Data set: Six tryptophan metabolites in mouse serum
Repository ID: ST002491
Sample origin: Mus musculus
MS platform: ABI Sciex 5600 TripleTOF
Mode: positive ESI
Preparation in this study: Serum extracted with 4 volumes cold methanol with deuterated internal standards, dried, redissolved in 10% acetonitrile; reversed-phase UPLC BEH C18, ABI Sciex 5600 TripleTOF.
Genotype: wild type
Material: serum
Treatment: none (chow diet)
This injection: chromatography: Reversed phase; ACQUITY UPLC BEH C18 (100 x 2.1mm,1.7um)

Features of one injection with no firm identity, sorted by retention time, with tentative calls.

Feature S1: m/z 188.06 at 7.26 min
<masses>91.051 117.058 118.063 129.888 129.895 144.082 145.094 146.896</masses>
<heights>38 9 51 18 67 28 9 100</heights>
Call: Reads as inorganic or metal-containing ion. A better scan would help confirm this.

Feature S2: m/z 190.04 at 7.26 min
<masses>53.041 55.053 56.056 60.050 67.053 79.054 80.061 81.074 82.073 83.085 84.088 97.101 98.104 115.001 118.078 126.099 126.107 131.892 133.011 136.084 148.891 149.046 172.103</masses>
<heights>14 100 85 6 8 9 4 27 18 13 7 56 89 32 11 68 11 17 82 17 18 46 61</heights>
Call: Reads as inorganic or metal-containing ion. A better scan would help confirm this.

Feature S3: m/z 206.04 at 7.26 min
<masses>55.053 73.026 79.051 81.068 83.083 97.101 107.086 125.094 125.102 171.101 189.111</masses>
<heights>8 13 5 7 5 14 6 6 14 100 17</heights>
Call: Reads as inorganic or metal-containing ion. A better scan would help confirm this.

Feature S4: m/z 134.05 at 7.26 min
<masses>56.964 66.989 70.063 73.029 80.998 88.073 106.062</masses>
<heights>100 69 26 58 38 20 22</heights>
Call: Reads as inorganic or metal-containing ion. A better scan would help confirm this.

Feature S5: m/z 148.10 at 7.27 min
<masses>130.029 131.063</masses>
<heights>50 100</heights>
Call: Reads as inorganic or metal-containing ion. A better scan would help confirm this.

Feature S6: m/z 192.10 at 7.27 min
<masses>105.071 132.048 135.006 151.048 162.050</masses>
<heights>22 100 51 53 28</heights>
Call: Reads as inorganic or metal-containing ion. A better scan would help confirm this.

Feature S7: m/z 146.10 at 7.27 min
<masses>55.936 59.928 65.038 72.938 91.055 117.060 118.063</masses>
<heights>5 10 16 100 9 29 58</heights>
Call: Reads as inorganic or metal-containing ion. A better scan would help confirm this.

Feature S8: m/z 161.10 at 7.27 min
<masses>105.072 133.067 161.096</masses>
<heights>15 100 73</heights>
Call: Reads as inorganic or metal-containing ion. A better scan would help confirm this.

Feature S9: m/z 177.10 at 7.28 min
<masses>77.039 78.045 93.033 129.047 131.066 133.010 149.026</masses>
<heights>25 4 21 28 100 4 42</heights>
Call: By mass alone: 93.033 C6H5O+.

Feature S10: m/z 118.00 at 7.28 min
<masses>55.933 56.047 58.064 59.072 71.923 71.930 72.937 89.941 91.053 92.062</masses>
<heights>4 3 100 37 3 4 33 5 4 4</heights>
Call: Reads as inorganic or metal-containing ion. A better scan would help confirm this.

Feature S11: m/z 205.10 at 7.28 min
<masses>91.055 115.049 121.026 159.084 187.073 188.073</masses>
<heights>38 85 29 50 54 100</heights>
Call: Reads as inorganic or metal-containing ion. A better scan would help confirm this.

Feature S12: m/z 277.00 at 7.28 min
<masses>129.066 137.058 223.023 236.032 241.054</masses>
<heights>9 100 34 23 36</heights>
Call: Reads as inorganic or metal-containing ion. A better scan would help confirm this.

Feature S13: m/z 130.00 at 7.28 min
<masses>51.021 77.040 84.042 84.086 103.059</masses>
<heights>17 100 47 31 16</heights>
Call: Reads as inorganic or metal-containing ion. A better scan would help confirm this.

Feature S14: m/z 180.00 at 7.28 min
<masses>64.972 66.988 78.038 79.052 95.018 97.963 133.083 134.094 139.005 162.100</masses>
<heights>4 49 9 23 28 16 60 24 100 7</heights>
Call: Reads as calcium adduct ion (CaC6H8N2S+).

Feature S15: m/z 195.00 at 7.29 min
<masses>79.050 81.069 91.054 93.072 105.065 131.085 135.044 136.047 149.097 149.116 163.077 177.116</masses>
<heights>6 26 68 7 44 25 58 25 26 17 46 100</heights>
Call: Unassigned.
